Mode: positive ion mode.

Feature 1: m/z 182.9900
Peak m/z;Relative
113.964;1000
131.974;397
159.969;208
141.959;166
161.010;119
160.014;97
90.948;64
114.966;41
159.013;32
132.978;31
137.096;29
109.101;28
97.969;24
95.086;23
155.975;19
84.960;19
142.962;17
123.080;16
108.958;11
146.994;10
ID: Likely inorganic or metal-containing ion. Confidence 0.80. Elutes at 0.9 min.

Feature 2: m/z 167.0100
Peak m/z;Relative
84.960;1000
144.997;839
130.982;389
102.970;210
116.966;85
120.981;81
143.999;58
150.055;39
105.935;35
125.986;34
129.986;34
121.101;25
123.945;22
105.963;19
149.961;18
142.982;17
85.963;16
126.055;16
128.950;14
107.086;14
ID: Likely inorganic or metal-containing ion. Confidence 0.80. Elutes at 0.9 min.

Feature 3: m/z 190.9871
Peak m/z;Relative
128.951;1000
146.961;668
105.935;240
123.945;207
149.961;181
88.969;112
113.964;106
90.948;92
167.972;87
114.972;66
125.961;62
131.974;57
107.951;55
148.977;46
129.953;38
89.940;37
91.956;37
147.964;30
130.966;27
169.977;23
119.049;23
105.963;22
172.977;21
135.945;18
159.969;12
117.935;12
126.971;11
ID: Likely inorganic or metal-containing ion. Confidence 0.80. Elutes at 0.9 min.

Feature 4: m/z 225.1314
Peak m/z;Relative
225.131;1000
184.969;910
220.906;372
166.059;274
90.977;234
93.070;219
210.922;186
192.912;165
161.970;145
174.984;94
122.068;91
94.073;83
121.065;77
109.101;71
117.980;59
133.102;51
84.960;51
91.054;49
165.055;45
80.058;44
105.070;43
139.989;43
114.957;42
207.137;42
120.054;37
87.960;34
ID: Ion formula probably C12H18NO3+. The selected precursor is its M+1 isotope peak. Elutes at 0.9 min.

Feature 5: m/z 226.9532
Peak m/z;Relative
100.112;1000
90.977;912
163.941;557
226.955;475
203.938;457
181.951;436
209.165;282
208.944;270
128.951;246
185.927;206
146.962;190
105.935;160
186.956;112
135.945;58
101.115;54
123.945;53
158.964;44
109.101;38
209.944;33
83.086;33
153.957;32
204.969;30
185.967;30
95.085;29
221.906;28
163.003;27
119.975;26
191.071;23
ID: Likely inorganic or metal-containing ion. Confidence 0.80. Elutes at 1.0 min.

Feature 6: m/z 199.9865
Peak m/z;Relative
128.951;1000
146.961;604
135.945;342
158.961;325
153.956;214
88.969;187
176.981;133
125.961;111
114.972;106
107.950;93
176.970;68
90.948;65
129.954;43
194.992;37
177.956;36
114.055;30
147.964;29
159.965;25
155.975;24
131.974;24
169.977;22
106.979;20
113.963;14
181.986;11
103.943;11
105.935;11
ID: Likely inorganic or metal-containing ion. Confidence 0.80. Elutes at 1.0 min.

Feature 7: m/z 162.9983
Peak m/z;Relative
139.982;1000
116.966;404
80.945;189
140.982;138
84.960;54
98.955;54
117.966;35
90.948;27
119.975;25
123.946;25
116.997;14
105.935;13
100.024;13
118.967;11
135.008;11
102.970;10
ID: Likely inorganic or metal-containing ion. Confidence 0.80. Elutes at 1.0 min.

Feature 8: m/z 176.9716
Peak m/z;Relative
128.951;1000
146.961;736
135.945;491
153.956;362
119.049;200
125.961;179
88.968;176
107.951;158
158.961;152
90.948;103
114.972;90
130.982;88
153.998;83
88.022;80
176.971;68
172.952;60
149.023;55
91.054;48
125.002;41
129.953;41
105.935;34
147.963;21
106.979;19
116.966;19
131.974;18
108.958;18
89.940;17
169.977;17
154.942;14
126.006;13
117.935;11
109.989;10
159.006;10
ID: Likely inorganic or metal-containing ion. Confidence 0.80. Elutes at 1.0 min.

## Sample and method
MS platform: Q Exactive
Study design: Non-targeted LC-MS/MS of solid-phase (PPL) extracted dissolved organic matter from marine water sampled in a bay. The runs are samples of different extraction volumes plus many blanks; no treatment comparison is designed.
Run details: run type: blank
Dataset: Marine DOM Hawaii K-Bay Survey
Keywords: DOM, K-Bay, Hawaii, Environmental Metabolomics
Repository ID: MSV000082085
